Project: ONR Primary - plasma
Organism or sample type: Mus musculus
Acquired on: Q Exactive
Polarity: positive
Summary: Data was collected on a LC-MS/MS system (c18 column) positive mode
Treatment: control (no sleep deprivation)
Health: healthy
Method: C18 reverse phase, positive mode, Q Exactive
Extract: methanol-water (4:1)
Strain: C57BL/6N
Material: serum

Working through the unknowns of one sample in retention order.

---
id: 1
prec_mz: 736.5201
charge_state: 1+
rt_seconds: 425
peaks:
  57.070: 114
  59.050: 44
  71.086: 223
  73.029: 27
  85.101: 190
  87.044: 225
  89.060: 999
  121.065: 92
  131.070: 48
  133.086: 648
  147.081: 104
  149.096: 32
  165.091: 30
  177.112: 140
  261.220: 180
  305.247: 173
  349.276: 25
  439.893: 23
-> C38H74NO12+; most likely C38H70O12 as [M+NH4]+. No structure assigned. Likely class: Phenol ethers. Confidence 0.80.
Structure candidates for C38H70O12 [M+NH4]+, most likely first: 12% CCCCCCCCCCc1ccc(OCCOCCOCCOCCOCCOCCOCCOCCOCCOCCOCCO)cc1 (in silico) | 88% none of these
Peak assignments: 305.247 = C20H33O2+ | 261.220 = C18H29O+ | 177.112 = C8H17O4+ | 147.081 = C10H11O+ | 133.086 = C6H13O3+ | 131.070 = C6H11O3+ | 121.065 = C8H9O+ | 89.060 = C4H9O2+ | 87.044 = C4H7O2+ | 85.101 = C6H13+ | 71.086 = C5H11+ | 59.050 = C3H7O+ | 57.070 = C4H9+

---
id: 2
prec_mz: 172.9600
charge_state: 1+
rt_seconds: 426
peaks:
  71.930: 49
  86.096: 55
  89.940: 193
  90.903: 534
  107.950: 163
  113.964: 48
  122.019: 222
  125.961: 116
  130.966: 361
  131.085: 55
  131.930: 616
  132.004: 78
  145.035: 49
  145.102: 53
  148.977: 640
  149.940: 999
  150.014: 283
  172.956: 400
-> Reads as inorganic or metal-containing ion. Confidence 0.80.

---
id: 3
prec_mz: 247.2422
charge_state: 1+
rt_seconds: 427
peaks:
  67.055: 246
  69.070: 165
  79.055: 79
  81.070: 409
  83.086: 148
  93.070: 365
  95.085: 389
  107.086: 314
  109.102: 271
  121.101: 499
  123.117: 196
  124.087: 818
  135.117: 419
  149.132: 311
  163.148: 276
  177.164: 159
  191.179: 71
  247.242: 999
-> Ion formula C18H31+; adduct and structure open. Confidence 1.00.
Peak assignments: 247.242 = C18H31+ precursor | 191.179 = C14H23+ (C4H8 lost) | 177.164 = C13H21+ (C5H10 lost) | 163.148 = C12H19+ (C6H12 lost) | 149.132 = C11H17+ (C7H14 lost) | 135.117 = C10H15+ (C8H16 lost) | 123.117 = C9H15+ (C9H16 lost) | 121.101 = C9H13+ (C9H18 lost) | 109.102 = C8H13+ (C10H18 lost) | 107.086 = C8H11+ (C10H20 lost) | 95.085 = C7H11+ (C11H20 lost) | 93.070 = C7H9+ (C11H22 lost) | 83.086 = C6H11+ (C12H20 lost) | 81.070 = C6H9+ (C12H22 lost) | 79.055 = C6H7+ (C12H24 lost) | 69.070 = C5H9+ (C13H22 lost) | 67.055 = C5H7+ (C13H24 lost)

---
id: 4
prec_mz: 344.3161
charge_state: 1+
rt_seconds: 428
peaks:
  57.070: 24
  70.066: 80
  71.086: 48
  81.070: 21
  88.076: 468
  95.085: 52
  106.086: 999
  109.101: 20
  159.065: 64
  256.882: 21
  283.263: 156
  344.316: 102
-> [M+H]+ of C20H41NO3; probably N,N-bis(2-hydroxyethyl)hexadecanamide, CCCCCCCCCCCCCCCC(=O)N(CCO)CCO or a near isomer. Likely class: Fatty Acyls. Confidence 0.76.
Structure candidates for C20H41NO3 [M+H]+, most likely first: 76% N,N-bis(2-hydroxyethyl)hexadecanamide, CCCCCCCCCCCCCCCC(=O)N(CCO)CCO | 24% none of these
Peak assignments: 344.316 = C20H42NO3+ precursor | 283.263 = C18H35O2+ (C2H7NO lost) | 106.086 = C4H12NO2+ | 95.085 = C7H11+ | 88.076 = C4H10NO+ | 71.086 = C5H11+ | 70.066 = C4H8N+

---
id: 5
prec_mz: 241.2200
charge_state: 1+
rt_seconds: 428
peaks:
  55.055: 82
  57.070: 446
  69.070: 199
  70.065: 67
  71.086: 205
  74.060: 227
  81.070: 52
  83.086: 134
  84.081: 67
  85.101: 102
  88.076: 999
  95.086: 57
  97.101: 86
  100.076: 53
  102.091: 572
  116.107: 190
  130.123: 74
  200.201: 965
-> No annotation.

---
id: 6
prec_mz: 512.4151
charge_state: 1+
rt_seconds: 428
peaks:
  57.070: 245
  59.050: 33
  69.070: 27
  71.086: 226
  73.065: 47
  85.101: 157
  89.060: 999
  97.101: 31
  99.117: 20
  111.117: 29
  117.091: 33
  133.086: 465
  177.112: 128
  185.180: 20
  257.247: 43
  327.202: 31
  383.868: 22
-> Tentatively Dodecylheptaglycol, CCCCCCCCCCCCOCCOCCOCCOCCOCCOCCOCCO or a related isomer (C26H54O8, [M+NH4]+). Likely class: Organooxygen compounds. Confidence 0.53.
Structure candidates for C26H54O8 [M+NH4]+, most likely first: 53% Dodecylheptaglycol, CCCCCCCCCCCCOCCOCCOCCOCCOCCOCCOCCO | 47% none of these
Peak assignments: 257.247 = C16H33O2+ | 177.112 = C8H17O4+ | 133.086 = C6H13O3+ | 89.060 = C4H9O2+ | 85.101 = C6H13+ | 73.065 = C4H9O+ | 71.086 = C5H11+ | 57.070 = C4H9+

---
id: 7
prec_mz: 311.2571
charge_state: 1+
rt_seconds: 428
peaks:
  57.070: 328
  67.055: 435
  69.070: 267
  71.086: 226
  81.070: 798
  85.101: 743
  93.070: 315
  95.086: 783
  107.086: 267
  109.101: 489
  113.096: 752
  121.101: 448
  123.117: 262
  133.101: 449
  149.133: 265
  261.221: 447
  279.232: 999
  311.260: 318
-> Tentatively the lipid FA 18:2;O methyl ester (C19H34O3, [M+H]+). Confidence 0.58.
Peak assignments: 311.260 = C19H35O3+ precursor | 279.232 = C18H31O2+ (CH4O lost) | 261.221 = C18H29O+ (CH6O2 lost) | 149.133 = C11H17+ (C8H18O3 lost) | 133.101 = C10H13+ (C9H22O3 lost) | 123.117 = C9H15+ (C10H20O3 lost) | 121.101 = C9H13+ (C10H22O3 lost) | 113.096 = C7H13O+ (C12H22O2 lost) | 109.101 = C8H13+ | 107.086 = C8H11+ | 95.086 = C7H11+ | 93.070 = C7H9+ | 85.101 = C6H13+ | 81.070 = C6H9+ | 71.086 = C5H11+ | 69.070 = C5H9+ | 67.055 = C5H7+ | 57.070 = C4H9+

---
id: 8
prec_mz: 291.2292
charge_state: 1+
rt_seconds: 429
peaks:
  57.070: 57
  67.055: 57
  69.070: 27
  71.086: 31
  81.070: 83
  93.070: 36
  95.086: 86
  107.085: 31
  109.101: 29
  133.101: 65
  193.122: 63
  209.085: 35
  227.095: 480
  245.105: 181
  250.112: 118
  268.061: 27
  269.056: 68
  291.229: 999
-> Tentative composition C17H32NaO2+.

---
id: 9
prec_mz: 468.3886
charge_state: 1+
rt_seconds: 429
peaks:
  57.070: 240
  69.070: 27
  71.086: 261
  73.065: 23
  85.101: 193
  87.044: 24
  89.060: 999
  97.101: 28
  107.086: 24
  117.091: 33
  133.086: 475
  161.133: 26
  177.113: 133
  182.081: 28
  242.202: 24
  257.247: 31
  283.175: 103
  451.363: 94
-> Tentatively Hexaethylene glycol monododecyl ether, CCCCCCCCCCCCOCCOCCOCCOCCOCCOCCO or a related isomer (C24H50O7, [M+NH4]+). Likely class: Organooxygen compounds. Confidence 0.57.
Structure candidates for C24H50O7 [M+NH4]+, most likely first: 57% Hexaethylene glycol monododecyl ether, CCCCCCCCCCCCOCCOCCOCCOCCOCCOCCO | 43% none of these
Peak assignments: 451.363 = C24H51O7+ (NH3 lost) | 283.175 = C12H27O7+ (C12H27N lost) | 85.101 = C6H13+ | 71.086 = C5H11+ | 57.070 = C4H9+

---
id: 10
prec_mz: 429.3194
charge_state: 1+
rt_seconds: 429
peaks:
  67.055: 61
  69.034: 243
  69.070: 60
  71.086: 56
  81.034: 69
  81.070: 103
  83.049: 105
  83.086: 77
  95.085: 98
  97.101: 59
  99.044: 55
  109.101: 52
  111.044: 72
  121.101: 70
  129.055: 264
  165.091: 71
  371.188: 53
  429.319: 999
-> Tentatively Sorbitan monooleate, CCCCCCCCC=CCCCCCCCC(=O)OCC(O)C1OCC(O)C1O or a related isomer (C24H44O6, [M+H]+). Likely class: Fatty Acyls. Confidence 0.52.
Structure candidates for C24H44O6 [M+H]+, most likely first: 49% Sorbitan monooleate, CCCCCCCCC=CCCCCCCCC(=O)OCC(O)C1OCC(O)C1O | 5% CCCCCCCCC=CCCCCCCCC(=O)OC(CO)C1OCC(O)C1O | 46% none of these
Peak assignments: 429.319 = C24H45O6+ precursor | 165.091 = C10H13O2+ | 129.055 = C6H9O3+ | 121.101 = C9H13+ | 111.044 = C6H7O2+ | 109.101 = C8H13+ | 99.044 = C5H7O2+ | 97.101 = C7H13+ | 95.085 = C7H11+ | 83.086 = C6H11+ | 83.049 = C5H7O+ | 81.070 = C6H9+ | 81.034 = C5H5O+ | 71.086 = C5H11+ | 69.070 = C5H9+ | 69.034 = C4H5O+ | 67.055 = C5H7+

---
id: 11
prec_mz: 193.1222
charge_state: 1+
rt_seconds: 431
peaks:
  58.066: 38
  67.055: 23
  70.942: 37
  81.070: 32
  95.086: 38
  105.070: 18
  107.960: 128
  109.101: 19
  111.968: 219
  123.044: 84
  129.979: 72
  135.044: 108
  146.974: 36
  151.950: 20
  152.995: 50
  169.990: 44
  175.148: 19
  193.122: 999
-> Tentative composition C12H17O2+. May be an in-source fragment.

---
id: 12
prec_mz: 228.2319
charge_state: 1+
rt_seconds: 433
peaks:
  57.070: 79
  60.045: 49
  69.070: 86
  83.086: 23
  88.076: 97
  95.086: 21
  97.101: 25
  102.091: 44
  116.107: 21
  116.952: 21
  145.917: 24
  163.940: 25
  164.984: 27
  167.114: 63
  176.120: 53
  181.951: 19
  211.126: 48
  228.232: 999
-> Tentatively Tetradecanamide, CCCCCCCCCCCCCC(N)=O or a related isomer (C14H29NO, [M+H]+). Confidence 0.52.
Structure candidates for C14H29NO [M+H]+, most likely first: 42% Tetradecanamide, CCCCCCCCCCCCCC(N)=O | 58% none of these
Peak assignments: 228.232 = C14H30NO+ precursor | 116.107 = C6H14NO+ (C8H16 lost) | 102.091 = C5H12NO+ (C9H18 lost) | 97.101 = C7H13+ (C7H17NO lost) | 95.086 = C7H11+ (C7H19NO lost) | 88.076 = C4H10NO+ (C10H20 lost) | 83.086 = C6H11+ (C8H19NO lost) | 69.070 = C5H9+ (C9H21NO lost) | 60.045 = C2H6NO+ (C12H24 lost) | 57.070 = C4H9+ (C10H21NO lost)

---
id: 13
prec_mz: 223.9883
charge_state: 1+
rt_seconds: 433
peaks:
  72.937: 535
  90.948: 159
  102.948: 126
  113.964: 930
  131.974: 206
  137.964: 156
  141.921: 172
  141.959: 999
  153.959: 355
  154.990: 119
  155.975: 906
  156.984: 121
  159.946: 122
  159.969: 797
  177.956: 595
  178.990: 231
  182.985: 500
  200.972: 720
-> Reads as inorganic or metal-containing ion. Confidence 0.80.

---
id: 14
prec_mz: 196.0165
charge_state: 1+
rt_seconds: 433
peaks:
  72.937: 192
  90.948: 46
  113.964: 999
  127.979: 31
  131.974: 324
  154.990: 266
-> Reads as inorganic or metal-containing ion. Confidence 0.80.

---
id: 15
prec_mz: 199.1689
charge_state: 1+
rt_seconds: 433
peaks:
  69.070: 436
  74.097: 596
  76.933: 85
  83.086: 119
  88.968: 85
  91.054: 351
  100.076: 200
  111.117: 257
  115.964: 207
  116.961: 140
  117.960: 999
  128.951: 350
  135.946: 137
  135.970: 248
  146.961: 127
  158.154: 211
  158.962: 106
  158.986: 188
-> C12H23O2+; most likely C12H22O2 as [M+H]+. No structure assigned. Much of the strong signal is not assigned to this ion.

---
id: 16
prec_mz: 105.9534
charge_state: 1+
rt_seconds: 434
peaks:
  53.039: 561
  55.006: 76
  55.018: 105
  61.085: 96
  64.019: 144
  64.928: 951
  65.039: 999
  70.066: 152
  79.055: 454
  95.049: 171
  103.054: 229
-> Unknown.

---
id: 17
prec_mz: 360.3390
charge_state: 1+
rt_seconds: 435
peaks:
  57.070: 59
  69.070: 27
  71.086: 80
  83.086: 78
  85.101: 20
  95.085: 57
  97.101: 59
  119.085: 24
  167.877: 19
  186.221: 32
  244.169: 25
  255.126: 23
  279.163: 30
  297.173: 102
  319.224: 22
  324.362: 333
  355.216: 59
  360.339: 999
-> Tentative composition C22H47ClN+. Confidence 0.56.
Peak assignments: 360.339 = C22H47ClN+ precursor | 324.362 = C22H46N+ (HCl lost) | 186.221 = C12H28N+ (C10H19Cl lost) | 97.101 = C7H13+ | 85.101 = C6H13+ | 83.086 = C6H11+ | 71.086 = C5H11+ | 69.070 = C5H9+ | 57.070 = C4H9+

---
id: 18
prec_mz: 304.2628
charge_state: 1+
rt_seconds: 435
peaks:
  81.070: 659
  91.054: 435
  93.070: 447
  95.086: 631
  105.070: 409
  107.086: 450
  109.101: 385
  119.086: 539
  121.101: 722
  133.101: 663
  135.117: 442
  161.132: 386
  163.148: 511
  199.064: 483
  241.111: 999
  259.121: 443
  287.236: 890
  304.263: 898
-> Ion formula C20H34NO+; adduct and structure open. This scan alone may not settle the call. Confidence 0.93.
Peak assignments: 304.263 = C20H34NO+ precursor | 287.236 = C20H31O+ (NH3 lost) | 163.148 = C12H19+ (C8H15NO lost) | 161.132 = C12H17+ (C8H17NO lost) | 135.117 = C10H15+ (C10H19NO lost) | 133.101 = C10H13+ (C10H21NO lost) | 121.101 = C9H13+ (C11H21NO lost) | 119.086 = C9H11+ (C11H23NO lost) | 109.101 = C8H13+ (C12H21NO lost) | 107.086 = C8H11+ (C12H23NO lost) | 105.070 = C8H9+ (C12H25NO lost) | 95.086 = C7H11+ | 93.070 = C7H9+ | 91.054 = C7H7+ | 81.070 = C6H9+

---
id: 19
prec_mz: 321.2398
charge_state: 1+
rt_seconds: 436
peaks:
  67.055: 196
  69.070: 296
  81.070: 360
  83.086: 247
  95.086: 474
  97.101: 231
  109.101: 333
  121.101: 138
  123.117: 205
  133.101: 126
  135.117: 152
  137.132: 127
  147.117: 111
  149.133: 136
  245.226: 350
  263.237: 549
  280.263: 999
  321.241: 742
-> C18H34NaO3+; most likely C18H34O3 as [M+Na]+. No structure assigned. Likely class: Fatty Acyls. Another ion of the same compound would help confirm this. Confidence 0.78.
Peak assignments: 321.241 = C18H34NaO3+ precursor | 263.237 = C18H31O+ (H3NaO2 lost) | 245.226 = C18H29+ (H5NaO3 lost) | 149.133 = C11H17+ (C7H17NaO3 lost) | 147.117 = C11H15+ (C7H19NaO3 lost) | 137.132 = C10H17+ (C8H17NaO3 lost) | 135.117 = C10H15+ (C8H19NaO3 lost) | 133.101 = C10H13+ (C8H21NaO3 lost) | 123.117 = C9H15+ (C9H19NaO3 lost) | 121.101 = C9H13+ | 109.101 = C8H13+ | 97.101 = C7H13+ | 95.086 = C7H11+ | 83.086 = C6H11+ | 81.070 = C6H9+ | 69.070 = C5H9+ | 67.055 = C5H7+

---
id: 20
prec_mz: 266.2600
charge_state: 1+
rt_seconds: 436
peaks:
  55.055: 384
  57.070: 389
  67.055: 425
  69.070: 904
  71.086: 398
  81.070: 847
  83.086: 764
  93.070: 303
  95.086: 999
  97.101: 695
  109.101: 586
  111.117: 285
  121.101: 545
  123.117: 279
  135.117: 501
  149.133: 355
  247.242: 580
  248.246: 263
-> Formula candidates: C16H32N3+ (88% of fragment height). Low-mass fragments fit 149.133 C11H17+, 135.117 C10H15+, 123.117 C9H15+, 121.101 C9H13+, 111.117 C8H15+, 109.101 C8H13+, 97.101 C7H13+, 95.086 C7H11+, 93.070 C7H9+, 83.086 C6H11+, 81.070 C6H9+, 71.086 C5H11+, 69.070 C5H9+, 67.055 C5H7+, 57.070 C4H9+, 55.055 C4H7+.

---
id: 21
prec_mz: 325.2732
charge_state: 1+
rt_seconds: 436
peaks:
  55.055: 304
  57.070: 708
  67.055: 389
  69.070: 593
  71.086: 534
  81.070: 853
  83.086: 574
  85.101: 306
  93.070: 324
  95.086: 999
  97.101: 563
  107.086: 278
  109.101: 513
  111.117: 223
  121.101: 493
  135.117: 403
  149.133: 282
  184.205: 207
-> Ion formula C20H37O3+; adduct and structure open. This scan alone may not settle the call. Confidence 0.97.
Peak assignments: 149.133 = C11H17+ (C9H20O3 lost) | 135.117 = C10H15+ (C10H22O3 lost) | 121.101 = C9H13+ | 111.117 = C8H15+ | 109.101 = C8H13+ | 107.086 = C8H11+ | 97.101 = C7H13+ | 95.086 = C7H11+ | 93.070 = C7H9+ | 85.101 = C6H13+ | 83.086 = C6H11+ | 81.070 = C6H9+ | 71.086 = C5H11+ | 69.070 = C5H9+ | 67.055 = C5H7+ | 57.070 = C4H9+ | 55.055 = C4H7+

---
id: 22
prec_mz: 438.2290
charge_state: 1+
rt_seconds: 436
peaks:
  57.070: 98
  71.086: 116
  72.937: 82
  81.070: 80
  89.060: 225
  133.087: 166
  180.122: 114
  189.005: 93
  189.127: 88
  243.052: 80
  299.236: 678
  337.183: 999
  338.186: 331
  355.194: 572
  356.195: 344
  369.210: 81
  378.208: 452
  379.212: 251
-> Losses from the precursor: C2H4O2 to 378.208. Low-mass fragments fit 89.060 C4H9O2+, 81.070 C6H9+, 71.086 C5H11+, 57.070 C4H9+. Commonly read as 89.060 (polyethylene glycol unit), though other structures fit.

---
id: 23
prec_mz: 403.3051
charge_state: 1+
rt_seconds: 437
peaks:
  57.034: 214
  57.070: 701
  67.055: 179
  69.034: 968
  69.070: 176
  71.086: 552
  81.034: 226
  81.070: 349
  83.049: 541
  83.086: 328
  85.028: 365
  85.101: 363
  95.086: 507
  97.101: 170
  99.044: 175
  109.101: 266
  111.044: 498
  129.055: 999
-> Tentatively Span 40, CCCCCCCCCCCCCCCC(=O)OCC(O)C1OCC(O)C1O or a related isomer (C22H42O6, [M+H]+). Likely class: Fatty Acyls. Confidence 0.66.
Structure candidates, most likely first: 66% Span 40, CCCCCCCCCCCCCCCC(=O)OCC(O)C1OCC(O)C1O as [M+H]+ | 7% CCCCCCCCCCCCCCCC(=O)OC(C(O)CO)C(O)C(O)CO as [M+H-H2O]+ | 6% CCCCCCCCCCCCCCCC(=O)OC(CO)C(O)C(O)C(O)CO as [M+H-H2O]+ | 5% 2,3,4,5,6-pentahydroxyhexyl hexadecanoate, CCCCCCCCCCCCCCCC(=O)OCC(O)C(O)C(O)C(O)CO as [M+H-H2O]+ | 4% CCCCCCCCCCCCCCCC(=O)OC(CO)C1OCC(O)C1O as [M+H]+ | 12% none of these
Peak assignments: 129.055 = C6H9O3+ | 111.044 = C6H7O2+ | 109.101 = C8H13+ | 99.044 = C5H7O2+ | 97.101 = C7H13+ | 95.086 = C7H11+ | 85.101 = C6H13+ | 85.028 = C4H5O2+ | 83.086 = C6H11+ | 83.049 = C5H7O+ | 81.070 = C6H9+ | 81.034 = C5H5O+ | 71.086 = C5H11+ | 69.070 = C5H9+ | 69.034 = C4H5O+ | 67.055 = C5H7+ | 57.070 = C4H9+ | 57.034 = C3H5O+

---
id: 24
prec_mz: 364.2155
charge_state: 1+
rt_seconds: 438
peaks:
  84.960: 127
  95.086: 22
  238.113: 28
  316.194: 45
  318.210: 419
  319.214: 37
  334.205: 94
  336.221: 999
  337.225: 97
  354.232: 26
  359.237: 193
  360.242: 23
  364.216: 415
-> Formula candidates: C17H34NO5S+ (58% of fragment height). Losses from the precursor: CO to 336.221, CH2O2 to 318.210.

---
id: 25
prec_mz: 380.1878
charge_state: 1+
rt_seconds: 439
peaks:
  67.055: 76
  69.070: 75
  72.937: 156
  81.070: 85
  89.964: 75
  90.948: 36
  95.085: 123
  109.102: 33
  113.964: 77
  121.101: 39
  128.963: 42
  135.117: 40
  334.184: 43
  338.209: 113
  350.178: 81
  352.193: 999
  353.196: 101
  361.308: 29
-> Formula candidates: C20H30NO4S+ (63% of fragment height). Losses from the precursor: CO to 352.193. Low-mass fragments fit 95.085 C7H11+, 81.070 C6H9+, 69.070 C5H9+, 67.055 C5H7+.
